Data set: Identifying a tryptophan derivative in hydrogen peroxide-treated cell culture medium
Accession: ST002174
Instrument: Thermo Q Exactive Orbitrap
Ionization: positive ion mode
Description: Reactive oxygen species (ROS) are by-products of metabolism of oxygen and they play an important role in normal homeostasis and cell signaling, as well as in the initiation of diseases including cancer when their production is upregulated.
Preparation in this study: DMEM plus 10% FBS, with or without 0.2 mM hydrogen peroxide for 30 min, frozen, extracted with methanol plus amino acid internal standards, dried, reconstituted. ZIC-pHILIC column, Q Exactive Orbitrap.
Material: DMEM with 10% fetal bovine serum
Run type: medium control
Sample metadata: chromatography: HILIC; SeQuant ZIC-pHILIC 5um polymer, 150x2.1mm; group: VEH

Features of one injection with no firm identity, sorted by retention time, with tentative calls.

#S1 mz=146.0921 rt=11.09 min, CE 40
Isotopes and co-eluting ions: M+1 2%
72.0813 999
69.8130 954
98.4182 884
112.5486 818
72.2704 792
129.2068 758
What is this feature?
Ion formula C5H12N3O2+; adduct and structure open. This scan alone may not settle the call. Some main peaks are unassigned, so the spectrum may be mixed.

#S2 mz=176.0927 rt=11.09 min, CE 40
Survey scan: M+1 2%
135.0666 999 C6H7N4+
88.0584 748
59.0603 60 C2H7N2+
Identity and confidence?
Best ion formula, uncertain: C8H10N5+.

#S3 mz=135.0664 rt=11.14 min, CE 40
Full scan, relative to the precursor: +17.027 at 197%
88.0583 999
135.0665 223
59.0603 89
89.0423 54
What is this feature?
Best ion formula, uncertain: C6H7N4+. Possibly formed in the source. Some main peaks are unassigned, so the spectrum may be mixed.

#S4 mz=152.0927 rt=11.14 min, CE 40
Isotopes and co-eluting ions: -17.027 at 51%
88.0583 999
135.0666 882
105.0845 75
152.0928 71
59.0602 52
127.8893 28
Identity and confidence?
Best ion formula, uncertain: C6H10N5+. Some main peaks are unassigned, so the spectrum may be mixed.

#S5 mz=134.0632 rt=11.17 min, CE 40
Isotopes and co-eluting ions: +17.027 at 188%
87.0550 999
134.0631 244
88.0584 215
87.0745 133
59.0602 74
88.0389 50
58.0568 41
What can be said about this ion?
Unassigned.

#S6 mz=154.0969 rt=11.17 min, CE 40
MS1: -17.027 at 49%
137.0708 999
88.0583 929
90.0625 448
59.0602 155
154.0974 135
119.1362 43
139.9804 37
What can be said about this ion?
Neutral losses: NH3 to 137.0708.

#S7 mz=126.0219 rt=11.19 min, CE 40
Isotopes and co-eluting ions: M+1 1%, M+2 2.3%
126.0220 999 C2H8NO3S+ (precursor)
108.0117 548 C2H6NO2S+
108.9956 25 C2H5O3S+
What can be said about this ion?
[M+H]+ of C2H7NO3S; best candidate, uncertain: Taurine, NCCS(=O)(=O)O.
Ranked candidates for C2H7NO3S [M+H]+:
0.68 Taurine, NCCS(=O)(=O)O
0.32 other

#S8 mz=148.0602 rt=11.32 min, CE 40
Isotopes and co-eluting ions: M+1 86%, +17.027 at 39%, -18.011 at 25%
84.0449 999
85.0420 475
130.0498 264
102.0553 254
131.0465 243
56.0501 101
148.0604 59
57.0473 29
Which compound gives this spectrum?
Neutral losses: H2O to 130.0498, CH2O2 to 102.0553, CH2O2 + H2O to 84.0449.

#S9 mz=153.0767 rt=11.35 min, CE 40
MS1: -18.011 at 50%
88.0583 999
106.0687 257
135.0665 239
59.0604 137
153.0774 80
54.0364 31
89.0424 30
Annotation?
Neutral losses: H2O to 135.0665.

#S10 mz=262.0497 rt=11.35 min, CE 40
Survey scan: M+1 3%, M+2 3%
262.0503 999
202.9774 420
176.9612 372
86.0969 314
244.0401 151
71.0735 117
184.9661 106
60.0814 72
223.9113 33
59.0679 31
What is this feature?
Neutral losses: H2O to 244.0401, C3H9N to 202.9774.

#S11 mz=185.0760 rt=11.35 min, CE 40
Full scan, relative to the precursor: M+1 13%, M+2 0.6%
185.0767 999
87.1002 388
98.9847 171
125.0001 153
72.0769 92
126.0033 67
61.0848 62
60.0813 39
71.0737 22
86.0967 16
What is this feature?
Ion formula C5H15NO4P+; adduct and structure open. What was isolated is the M+1 isotope of that ion.

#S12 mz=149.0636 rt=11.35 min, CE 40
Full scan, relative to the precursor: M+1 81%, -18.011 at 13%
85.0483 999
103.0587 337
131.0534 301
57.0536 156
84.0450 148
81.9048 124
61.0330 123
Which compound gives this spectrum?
Ion formula C5H10NO4+; adduct and structure open. What was isolated is the M+1 isotope of that ion.

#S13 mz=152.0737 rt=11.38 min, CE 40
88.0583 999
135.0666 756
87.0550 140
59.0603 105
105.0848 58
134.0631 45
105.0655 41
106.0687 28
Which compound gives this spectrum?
Neutral losses: CH2O2 + H2O to 88.0583. The spectrum may be mixed.

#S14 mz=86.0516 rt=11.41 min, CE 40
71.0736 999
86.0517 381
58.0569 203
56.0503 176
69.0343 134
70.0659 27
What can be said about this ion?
No confident match or formula. The spectrum may be mixed.

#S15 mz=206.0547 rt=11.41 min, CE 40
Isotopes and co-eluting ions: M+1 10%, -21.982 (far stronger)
146.9817 999 C2H5NaO4P+
206.0547 519 C5H14NNaO4P+ (precursor)
86.0966 251 C5H12N+
133.8460 120
Annotation?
[M+Na]+ of C5H14NO4P; best candidate, uncertain: Phosphocholine, C[N+](C)(C)CCOP(=O)([O-])O.
Ranked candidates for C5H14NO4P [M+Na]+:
0.58 Phosphocholine, C[N+](C)(C)CCOP(=O)([O-])O
0.42 other

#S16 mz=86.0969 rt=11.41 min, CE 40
71.0736 999
86.0969 703 C5H12N+ (precursor)
56.0503 111 C3H6N+
What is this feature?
Best ion formula, uncertain: C5H12N+. The spectrum may be mixed.
Ranked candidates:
0.17 n,n,n-trimethylethenaminium, C=C[N+](C)(C)C as [M]+
0.07 diethyl(methanidylidene)azanium, [CH-]=[N+](CC)CC as [M+H]+
0.03 N-ethenyl-N-methylethanamine, C=CN(C)CC as [M+H]+
0.73 other

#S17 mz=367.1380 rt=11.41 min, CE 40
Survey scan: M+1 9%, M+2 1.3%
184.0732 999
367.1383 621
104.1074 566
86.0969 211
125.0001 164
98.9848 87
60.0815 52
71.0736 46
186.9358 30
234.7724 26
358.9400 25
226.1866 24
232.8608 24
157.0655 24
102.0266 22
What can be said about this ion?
The ion at 184.0732 would be the monomer if this is a proton-bound dimer.

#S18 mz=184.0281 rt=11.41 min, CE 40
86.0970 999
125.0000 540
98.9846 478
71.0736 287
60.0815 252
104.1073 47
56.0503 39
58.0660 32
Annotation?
Unassigned. The spectrum may be mixed.

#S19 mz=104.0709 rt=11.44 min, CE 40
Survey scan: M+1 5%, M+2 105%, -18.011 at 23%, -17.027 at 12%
87.0446 999 C4H7O2+
69.0341 373 C4H5O+
60.0815 269 C3H10N+
86.0605 232 C4H8NO+
86.0516 202
58.0568 179
70.9762 68
Annotation?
[M+H]+ of C4H9NO2, probably gamma-Aminobutyric acid, NCCCC(=O)O.
Ranked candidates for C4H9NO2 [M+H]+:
0.72 gamma-Aminobutyric acid, NCCCC(=O)O
0.28 other

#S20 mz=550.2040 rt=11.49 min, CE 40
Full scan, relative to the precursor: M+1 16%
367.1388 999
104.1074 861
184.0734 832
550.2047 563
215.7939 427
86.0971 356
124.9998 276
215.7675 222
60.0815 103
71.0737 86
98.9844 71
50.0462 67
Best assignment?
Tentative formulas, best first: C23H37NO12P+, score 0.65; C28H33NNaO9+, score 0.24. Assuming C23H37NO12P+: fragments: 184.0734 C5H15NO4P+, 124.9998 C2H6O4P+, 104.1074 C5H14NO+, 98.9844 H4O4P+, 86.0971 C5H12N+, 60.0815 C3H10N+.

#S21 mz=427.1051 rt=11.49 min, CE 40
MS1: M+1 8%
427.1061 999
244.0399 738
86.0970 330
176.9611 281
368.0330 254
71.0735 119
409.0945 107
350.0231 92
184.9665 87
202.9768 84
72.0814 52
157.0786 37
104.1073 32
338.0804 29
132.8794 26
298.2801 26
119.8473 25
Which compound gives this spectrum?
Neutral losses: C3H9N to 368.0330.

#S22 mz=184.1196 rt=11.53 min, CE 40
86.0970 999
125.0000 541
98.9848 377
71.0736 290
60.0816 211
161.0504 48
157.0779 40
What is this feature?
Unassigned. The spectrum may be mixed.

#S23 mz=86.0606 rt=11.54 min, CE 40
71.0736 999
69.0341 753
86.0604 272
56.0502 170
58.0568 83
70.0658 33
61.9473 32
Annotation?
Neutral losses: NH3 to 69.0341. The spectrum may be mixed.

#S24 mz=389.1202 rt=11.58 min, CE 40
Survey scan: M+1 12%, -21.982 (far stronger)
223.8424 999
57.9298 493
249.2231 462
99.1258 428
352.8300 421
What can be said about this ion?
Best ion formula, uncertain: C10H28N2NaO8P2+. This ion alone may not settle the call. Some main peaks are unassigned, so the spectrum may be mixed.

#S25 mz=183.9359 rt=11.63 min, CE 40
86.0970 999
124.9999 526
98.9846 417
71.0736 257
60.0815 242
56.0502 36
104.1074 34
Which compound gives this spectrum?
Unassigned. The spectrum may be mixed.
